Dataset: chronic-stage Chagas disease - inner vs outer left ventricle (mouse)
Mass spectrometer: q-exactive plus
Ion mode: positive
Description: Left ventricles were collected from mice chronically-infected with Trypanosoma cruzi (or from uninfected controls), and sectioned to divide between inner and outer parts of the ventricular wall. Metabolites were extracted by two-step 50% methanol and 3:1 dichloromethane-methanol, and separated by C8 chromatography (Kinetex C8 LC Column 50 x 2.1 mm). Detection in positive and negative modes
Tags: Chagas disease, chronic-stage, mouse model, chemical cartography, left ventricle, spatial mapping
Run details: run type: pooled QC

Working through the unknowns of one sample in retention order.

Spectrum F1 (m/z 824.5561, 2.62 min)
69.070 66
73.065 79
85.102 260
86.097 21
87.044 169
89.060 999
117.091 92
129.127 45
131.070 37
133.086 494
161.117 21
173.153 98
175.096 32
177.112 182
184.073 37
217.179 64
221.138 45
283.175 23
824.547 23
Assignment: Low-mass fragments fit 89.060 C4H9O2+, 87.044 C4H7O2+, 85.102 C6H13+, 73.065 C4H9O+, 69.070 C5H9+. Possible markers: 89.060 (polyethylene glycol unit). Formula: undetermined. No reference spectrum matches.

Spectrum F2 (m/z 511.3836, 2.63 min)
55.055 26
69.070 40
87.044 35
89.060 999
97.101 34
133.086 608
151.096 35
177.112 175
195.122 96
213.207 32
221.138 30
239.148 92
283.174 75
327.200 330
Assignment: Best ion formula, uncertain: C26H55O9+.
Ranked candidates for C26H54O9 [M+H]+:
OCCCCCCCCCCCCOCCOCCOCCOCCOCCOCCOCCO (in silico) (0.14)
none of these (0.86)
Fragment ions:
m/z 69.070 C5H9+
m/z 89.060 C4H9O2+
m/z 195.122 C8H19O5+
m/z 239.148 C10H23O6+
m/z 283.174 C12H27O7+
m/z 327.200 C14H31O8+ (C12H24O lost)

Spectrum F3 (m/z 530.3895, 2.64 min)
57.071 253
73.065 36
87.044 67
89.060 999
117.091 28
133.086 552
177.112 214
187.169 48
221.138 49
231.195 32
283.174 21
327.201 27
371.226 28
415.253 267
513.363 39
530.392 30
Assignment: [M+NH4]+ of C25H52O10; best candidate, uncertain: CCCCCCCOCCOCCOCCOCCOCCOCCOCCOCCOCCO. Likely class: Organooxygen compounds.
Ranked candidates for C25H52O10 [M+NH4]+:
CCCCCCCOCCOCCOCCOCCOCCOCCOCCOCCOCCO (0.64)
none of these (0.36)
Fragment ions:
m/z 57.071 C4H9+
m/z 87.044 C4H7O2+
m/z 89.060 C4H9O2+
m/z 187.169 C11H23O2+
m/z 221.138 C10H21O5+
m/z 415.253 C18H39O10+ (C7H17N lost)
m/z 530.392 C25H56NO10+ (precursor)

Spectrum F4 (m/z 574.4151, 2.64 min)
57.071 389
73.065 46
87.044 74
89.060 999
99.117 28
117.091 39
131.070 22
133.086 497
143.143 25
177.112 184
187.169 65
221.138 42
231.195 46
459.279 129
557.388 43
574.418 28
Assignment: [M+NH4]+ of C27H56O11; best candidate, uncertain: CCCCCCCOCCOCCOCCOCCOCCOCCOCCOCCOCCOCCO. Likely class: Organooxygen compounds.
Ranked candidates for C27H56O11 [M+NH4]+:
CCCCCCCOCCOCCOCCOCCOCCOCCOCCOCCOCCOCCO (0.64)
none of these (0.36)
Fragment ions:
m/z 57.071 C4H9+
m/z 73.065 C4H9O+
m/z 87.044 C4H7O2+
m/z 89.060 C4H9O2+
m/z 187.169 C11H23O2+
m/z 221.138 C10H21O5+
m/z 231.195 C13H27O3+
m/z 459.279 C20H43O11+ (C7H17N lost)
m/z 557.388 C27H57O11+ (NH3 lost)
m/z 574.418 C27H60NO11+ (precursor)

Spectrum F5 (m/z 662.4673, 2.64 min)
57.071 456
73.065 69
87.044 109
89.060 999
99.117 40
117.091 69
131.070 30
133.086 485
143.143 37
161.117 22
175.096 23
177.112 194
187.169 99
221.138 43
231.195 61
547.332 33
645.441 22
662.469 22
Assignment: C31H68NO13+; most likely C31H64O13 as [M+NH4]+. No structure assigned.
Ranked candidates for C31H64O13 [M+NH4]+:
CCCCCCCOCCOCCOCCOCCOCCOCCOCCOCCOCCOCCOCCOCCO (0.19)
CC(CO)OCC(C)OCC(C)OCC(C)OCC(C)OCC(C)OCC(C)OCCOCCOCCOCCOCCO (in silico) (0.07)
none of these (0.74)
Fragment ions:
m/z 57.071 C4H9+
m/z 73.065 C4H9O+
m/z 87.044 C4H7O2+
m/z 89.060 C4H9O2+
m/z 99.117 C7H15+
m/z 117.091 C6H13O2+
m/z 187.169 C11H23O2+
m/z 221.138 C10H21O5+
m/z 231.195 C13H27O3+
m/z 662.469 C31H68NO13+ (precursor)

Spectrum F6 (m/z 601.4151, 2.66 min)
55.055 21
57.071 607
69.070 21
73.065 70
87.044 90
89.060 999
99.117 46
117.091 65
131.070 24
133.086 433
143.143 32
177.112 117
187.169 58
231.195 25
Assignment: [M+H]+ of C29H60O12; best candidate, uncertain: CCCCCCCOCCOCCOCCOCCOCCOCCOCCOCCOCCOCCOCCO. Likely class: Organooxygen compounds.
Ranked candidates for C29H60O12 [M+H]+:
CCCCCCCOCCOCCOCCOCCOCCOCCOCCOCCOCCOCCOCCO (0.54)
none of these (0.46)
Fragment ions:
m/z 57.071 C4H9+
m/z 73.065 C4H9O+
m/z 87.044 C4H7O2+
m/z 89.060 C4H9O2+
m/z 99.117 C7H15+
m/z 117.091 C6H13O2+
m/z 187.169 C11H23O2+

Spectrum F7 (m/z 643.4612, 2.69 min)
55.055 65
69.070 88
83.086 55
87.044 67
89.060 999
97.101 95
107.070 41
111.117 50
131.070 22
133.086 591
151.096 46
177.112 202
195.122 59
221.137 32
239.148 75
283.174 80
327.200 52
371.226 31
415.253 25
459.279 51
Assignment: Tentatively CCCCCCCCOCCCCOCCOCCOCCOCCOCCOCCOCCOCCOCCOCCO or a related isomer (C32H66O12, [M+H]+).
Fragment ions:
m/z 55.055 C4H7+
m/z 69.070 C5H9+
m/z 83.086 C6H11+
m/z 87.044 C4H7O2+
m/z 89.060 C4H9O2+
m/z 97.101 C7H13+
m/z 107.070 C4H11O3+
m/z 111.117 C8H15+
m/z 151.096 C6H15O4+
m/z 195.122 C8H19O5+
m/z 239.148 C10H23O6+
m/z 283.174 C12H27O7+
m/z 327.200 C14H31O8+
m/z 459.279 C20H43O11+ (C12H24O lost)

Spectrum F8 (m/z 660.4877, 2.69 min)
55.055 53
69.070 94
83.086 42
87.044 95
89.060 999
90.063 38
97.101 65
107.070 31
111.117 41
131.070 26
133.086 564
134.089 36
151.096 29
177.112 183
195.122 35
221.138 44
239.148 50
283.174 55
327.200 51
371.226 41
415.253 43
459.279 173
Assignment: Tentatively CCCCCCCCCCOCCOCCOCCOCCOCCOCCOCCOCCOCCOCCOCCO or a related isomer (C32H66O12, [M+NH4]+). Likely class: Organooxygen compounds.
Ranked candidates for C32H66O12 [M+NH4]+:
CCCCCCCCCCOCCOCCOCCOCCOCCOCCOCCOCCOCCOCCOCCO (0.57)
none of these (0.43)
Fragment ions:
m/z 55.055 C4H7+
m/z 69.070 C5H9+
m/z 83.086 C6H11+
m/z 87.044 C4H7O2+
m/z 89.060 C4H9O2+
m/z 97.101 C7H13+
m/z 111.117 C8H15+
m/z 221.138 C10H21O5+
m/z 239.148 C10H23O6+
m/z 283.174 C12H27O7+
m/z 327.200 C14H31O8+
m/z 371.226 C16H35O9+
m/z 415.253 C18H39O10+
m/z 459.279 C20H43O11+

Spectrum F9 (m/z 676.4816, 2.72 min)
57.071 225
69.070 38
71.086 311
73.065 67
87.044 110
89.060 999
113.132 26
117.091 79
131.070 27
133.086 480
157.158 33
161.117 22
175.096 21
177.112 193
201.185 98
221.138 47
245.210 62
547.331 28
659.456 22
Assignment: [M+NH4]+ of C32H66O13; best candidate, uncertain: CCCCCCCCOCCOCCOCCOCCOCCOCCOCCOCCOCCOCCOCCOCCO. Likely class: Organooxygen compounds.
Ranked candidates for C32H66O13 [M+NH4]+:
CCCCCCCCOCCOCCOCCOCCOCCOCCOCCOCCOCCOCCOCCOCCO (0.64)
none of these (0.36)
Fragment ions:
m/z 57.071 C4H9+
m/z 71.086 C5H11+
m/z 73.065 C4H9O+
m/z 87.044 C4H7O2+
m/z 89.060 C4H9O2+
m/z 117.091 C6H13O2+
m/z 201.185 C12H25O2+
m/z 221.138 C10H21O5+
m/z 245.210 C14H29O3+

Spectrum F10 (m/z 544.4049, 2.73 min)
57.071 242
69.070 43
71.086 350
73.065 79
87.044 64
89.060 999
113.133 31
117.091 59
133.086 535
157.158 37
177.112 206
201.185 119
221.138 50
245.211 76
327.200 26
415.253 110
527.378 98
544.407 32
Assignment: [M+NH4]+ of C26H54O10; best candidate, uncertain: CCCCCCCCOCCOCCOCCOCCOCCOCCOCCOCCOCCO. Likely class: Organooxygen compounds.
Ranked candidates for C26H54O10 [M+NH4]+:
CCCCCCCCOCCOCCOCCOCCOCCOCCOCCOCCOCCO (0.57)
CCCCC(CC)COCCOCCOCCOCCOCCOCCOCCOCCOCCO (0.07)
none of these (0.36)
Fragment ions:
m/z 57.071 C4H9+
m/z 69.070 C5H9+
m/z 71.086 C5H11+
m/z 73.065 C4H9O+
m/z 87.044 C4H7O2+
m/z 89.060 C4H9O2+
m/z 117.091 C6H13O2+
m/z 201.185 C12H25O2+
m/z 221.138 C10H21O5+
m/z 245.211 C14H29O3+
m/z 415.253 C18H39O10+ (C8H19N lost)
m/z 527.378 C26H55O10+ (NH3 lost)
m/z 544.407 C26H58NO10+ (precursor)

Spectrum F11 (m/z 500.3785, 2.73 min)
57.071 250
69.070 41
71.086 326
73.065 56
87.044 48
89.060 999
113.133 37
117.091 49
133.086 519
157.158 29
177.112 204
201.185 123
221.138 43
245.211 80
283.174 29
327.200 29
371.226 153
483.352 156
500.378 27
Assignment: [M+NH4]+ of C24H50O9; best candidate, uncertain: CCCCCCCCOCCOCCOCCOCCOCCOCCOCCOCCO. Likely class: Organooxygen compounds.
Ranked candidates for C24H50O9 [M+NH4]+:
CCCCCCCCOCCOCCOCCOCCOCCOCCOCCOCCO (0.65)
none of these (0.35)
Fragment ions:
m/z 57.071 C4H9+
m/z 69.070 C5H9+
m/z 71.086 C5H11+
m/z 73.065 C4H9O+
m/z 87.044 C4H7O2+
m/z 89.060 C4H9O2+
m/z 117.091 C6H13O2+
m/z 201.185 C12H25O2+
m/z 221.138 C10H21O5+
m/z 245.211 C14H29O3+
m/z 371.226 C16H35O9+ (C8H19N lost)
m/z 483.352 C24H51O9+ (NH3 lost)
m/z 500.378 C24H54NO9+ (precursor)

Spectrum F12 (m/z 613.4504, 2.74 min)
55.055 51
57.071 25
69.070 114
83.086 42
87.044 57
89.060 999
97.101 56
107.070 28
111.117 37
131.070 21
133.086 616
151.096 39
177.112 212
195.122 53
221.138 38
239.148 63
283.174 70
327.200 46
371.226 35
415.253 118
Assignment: C31H65O11+; most likely C31H64O11 as [M+H]+. No structure assigned.
Fragment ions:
m/z 55.055 C4H7+
m/z 69.070 C5H9+
m/z 83.086 C6H11+
m/z 87.044 C4H7O2+
m/z 89.060 C4H9O2+
m/z 97.101 C7H13+
m/z 195.122 C8H19O5+
m/z 239.148 C10H23O6+
m/z 283.174 C12H27O7+
m/z 327.200 C14H31O8+
m/z 415.253 C18H39O10+ (C13H26O lost)

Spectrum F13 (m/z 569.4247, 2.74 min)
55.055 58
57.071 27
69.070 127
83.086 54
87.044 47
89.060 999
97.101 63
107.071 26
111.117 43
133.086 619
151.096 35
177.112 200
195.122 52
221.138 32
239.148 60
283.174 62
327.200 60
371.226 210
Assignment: C29H61O10+; most likely C29H60O10 as [M+H]+. No structure assigned.
Fragment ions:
m/z 55.055 C4H7+
m/z 69.070 C5H9+
m/z 83.086 C6H11+
m/z 87.044 C4H7O2+
m/z 89.060 C4H9O2+
m/z 97.101 C7H13+
m/z 111.117 C8H15+
m/z 195.122 C8H19O5+
m/z 239.148 C10H23O6+
m/z 283.174 C12H27O7+
m/z 327.200 C14H31O8+
m/z 371.226 C16H35O9+ (C13H26O lost)

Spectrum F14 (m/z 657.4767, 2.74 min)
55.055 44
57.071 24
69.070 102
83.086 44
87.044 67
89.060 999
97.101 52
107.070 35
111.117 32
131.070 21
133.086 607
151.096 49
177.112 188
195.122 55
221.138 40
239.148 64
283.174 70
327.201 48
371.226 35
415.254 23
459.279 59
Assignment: Best ion formula, uncertain: C33H69O12+.
Fragment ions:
m/z 55.055 C4H7+
m/z 69.070 C5H9+
m/z 83.086 C6H11+
m/z 87.044 C4H7O2+
m/z 89.060 C4H9O2+
m/z 97.101 C7H13+
m/z 151.096 C6H15O4+
m/z 195.122 C8H19O5+
m/z 221.138 C10H21O5+
m/z 239.148 C10H23O6+
m/z 283.174 C12H27O7+
m/z 327.201 C14H31O8+
m/z 459.279 C20H43O11+ (C13H26O lost)

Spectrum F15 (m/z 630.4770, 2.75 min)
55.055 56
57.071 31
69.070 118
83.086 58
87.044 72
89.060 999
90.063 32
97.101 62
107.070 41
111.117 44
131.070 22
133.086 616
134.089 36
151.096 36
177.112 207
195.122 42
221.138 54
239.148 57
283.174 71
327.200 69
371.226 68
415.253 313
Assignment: C31H68NO11+; most likely C31H64O11 as [M+NH4]+. No structure assigned.
Ranked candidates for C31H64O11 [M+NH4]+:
CCCCCCCCCCCOCCOCCOCCOCCOCCOCCOCCOCCOCCOCCO (0.35)
CCCCCC(CCCCC)OCCOCCOCCOCCOCCOCCOCCOCCOCCOCCO (0.07)
none of these (0.58)
Fragment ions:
m/z 55.055 C4H7+
m/z 69.070 C5H9+
m/z 83.086 C6H11+
m/z 87.044 C4H7O2+
m/z 89.060 C4H9O2+
m/z 97.101 C7H13+
m/z 107.070 C4H11O3+
m/z 111.117 C8H15+
m/z 195.122 C8H19O5+
m/z 221.138 C10H21O5+
m/z 239.148 C10H23O6+
m/z 283.174 C12H27O7+
m/z 327.200 C14H31O8+
m/z 371.226 C16H35O9+
m/z 415.253 C18H39O10+

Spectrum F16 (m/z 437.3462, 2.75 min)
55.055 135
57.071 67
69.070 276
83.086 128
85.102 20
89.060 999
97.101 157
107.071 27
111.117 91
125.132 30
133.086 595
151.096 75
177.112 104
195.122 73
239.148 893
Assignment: Tentatively CCCCCCCCCCCOCCOCCOCCOCCOCCOCCO or a related isomer (C23H48O7, [M+H]+).
Ranked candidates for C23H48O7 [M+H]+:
OCCCCCCCCCCCCCOCCOCCOCCOCCOCCO (in silico) (0.07)
CCCCCCCCCCCC(O)COCCOCCOCCOCCOCCO (in silico) (0.05)
CCCCCCCCCCCOCCOCCOCCOCCOCCOCCO (0.04)
none of these (0.84)
Fragment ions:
m/z 55.055 C4H7+
m/z 57.071 C4H9+
m/z 69.070 C5H9+
m/z 83.086 C6H11+
m/z 89.060 C4H9O2+
m/z 97.101 C7H13+
m/z 111.117 C8H15+
m/z 151.096 C6H15O4+
m/z 195.122 C8H19O5+
m/z 239.148 C10H23O6+ (C13H26O lost)

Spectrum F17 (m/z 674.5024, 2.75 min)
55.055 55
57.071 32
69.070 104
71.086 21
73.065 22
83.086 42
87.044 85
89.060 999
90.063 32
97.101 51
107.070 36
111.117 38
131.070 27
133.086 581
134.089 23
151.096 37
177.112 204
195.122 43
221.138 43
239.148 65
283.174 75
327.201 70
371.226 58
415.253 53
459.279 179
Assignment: Best ion formula, uncertain: C33H72NO12+.
Ranked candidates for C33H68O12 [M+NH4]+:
CCCCCCCCCCCOCCOCCOCCOCCOCCOCCOCCOCCOCCOCCOCCO (0.24)
none of these (0.76)
Fragment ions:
m/z 55.055 C4H7+
m/z 69.070 C5H9+
m/z 83.086 C6H11+
m/z 87.044 C4H7O2+
m/z 89.060 C4H9O2+
m/z 97.101 C7H13+
m/z 195.122 C8H19O5+
m/z 221.138 C10H21O5+
m/z 239.148 C10H23O6+
m/z 283.174 C12H27O7+
m/z 327.201 C14H31O8+
m/z 371.226 C16H35O9+
m/z 415.253 C18H39O10+
m/z 459.279 C20H43O11+

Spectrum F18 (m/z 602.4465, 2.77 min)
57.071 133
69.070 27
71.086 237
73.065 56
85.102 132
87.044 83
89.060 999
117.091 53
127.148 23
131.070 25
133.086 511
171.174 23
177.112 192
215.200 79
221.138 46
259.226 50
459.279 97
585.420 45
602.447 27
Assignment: [M+NH4]+ of C29H60O11; best candidate, uncertain: CCCCCCCCCOCCOCCOCCOCCOCCOCCOCCOCCOCCOCCO. Likely class: Organooxygen compounds.
Ranked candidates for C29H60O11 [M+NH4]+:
CCCCCCCCCOCCOCCOCCOCCOCCOCCOCCOCCOCCOCCO (0.60)
none of these (0.40)
Fragment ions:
m/z 57.071 C4H9+
m/z 71.086 C5H11+
m/z 73.065 C4H9O+
m/z 85.102 C6H13+
m/z 87.044 C4H7O2+
m/z 89.060 C4H9O2+
m/z 117.091 C6H13O2+
m/z 215.200 C13H27O2+
m/z 221.138 C10H21O5+
m/z 259.226 C15H31O3+
m/z 459.279 C20H43O11+ (C9H21N lost)
m/z 585.420 C29H61O11+ (NH3 lost)
m/z 602.447 C29H64NO11+ (precursor)

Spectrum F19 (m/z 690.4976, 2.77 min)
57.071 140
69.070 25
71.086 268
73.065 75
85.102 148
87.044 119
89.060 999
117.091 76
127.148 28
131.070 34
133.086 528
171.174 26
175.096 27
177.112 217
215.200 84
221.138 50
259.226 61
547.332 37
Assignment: [M+NH4]+ of C33H68O13; best candidate, uncertain: CCCCCCCCCOCCOCCOCCOCCOCCOCCOCCOCCOCCOCCOCCOCCO. Likely class: Organooxygen compounds.
Ranked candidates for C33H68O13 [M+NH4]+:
CCCCCCCCCOCCOCCOCCOCCOCCOCCOCCOCCOCCOCCOCCOCCO (0.53)
none of these (0.47)
Fragment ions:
m/z 57.071 C4H9+
m/z 71.086 C5H11+
m/z 73.065 C4H9O+
m/z 85.102 C6H13+
m/z 87.044 C4H7O2+
m/z 89.060 C4H9O2+
m/z 117.091 C6H13O2+
m/z 215.200 C13H27O2+
m/z 221.138 C10H21O5+
m/z 259.226 C15H31O3+
